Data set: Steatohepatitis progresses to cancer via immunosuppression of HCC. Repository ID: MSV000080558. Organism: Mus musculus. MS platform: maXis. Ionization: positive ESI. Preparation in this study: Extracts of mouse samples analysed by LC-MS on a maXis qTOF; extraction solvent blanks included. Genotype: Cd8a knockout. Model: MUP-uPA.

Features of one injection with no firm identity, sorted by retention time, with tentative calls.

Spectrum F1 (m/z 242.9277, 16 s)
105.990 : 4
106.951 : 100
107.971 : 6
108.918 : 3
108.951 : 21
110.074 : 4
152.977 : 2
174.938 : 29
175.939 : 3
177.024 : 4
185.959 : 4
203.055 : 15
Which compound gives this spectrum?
Reads as inorganic or metal-containing ion.

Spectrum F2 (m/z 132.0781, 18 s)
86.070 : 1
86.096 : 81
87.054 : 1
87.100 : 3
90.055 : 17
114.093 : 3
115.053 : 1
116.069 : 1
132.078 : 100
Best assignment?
Best ion formula, uncertain: C4H10N3O2+. A better scan would help confirm this.

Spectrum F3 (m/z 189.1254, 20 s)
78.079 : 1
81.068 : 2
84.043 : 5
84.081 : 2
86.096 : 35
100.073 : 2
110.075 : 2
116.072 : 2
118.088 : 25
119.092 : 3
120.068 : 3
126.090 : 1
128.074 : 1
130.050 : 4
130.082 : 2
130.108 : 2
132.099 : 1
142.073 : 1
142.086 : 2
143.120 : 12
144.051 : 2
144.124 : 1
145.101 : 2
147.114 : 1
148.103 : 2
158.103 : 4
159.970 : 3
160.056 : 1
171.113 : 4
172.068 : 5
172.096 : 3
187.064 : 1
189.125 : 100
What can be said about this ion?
Likely formula C8H16N2O3 ([M+H]+, ion C8H17N2O3+). Likely class: Carboxylic acids and derivatives.
Assigned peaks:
84.043 C4H6NO+
84.081 C5H10N+
86.096 C5H12N+
116.072 C5H10NO2+ loss of C3H7NO
118.088 C5H12NO2+ loss of C3H5NO
130.050 C5H8NO3+ loss of C3H9N
142.086 C7H12NO2+ loss of CH5NO
143.120 C7H15N2O+ loss of CH2O2
171.113 C8H15N2O2+ loss of H2O
189.125 precursor
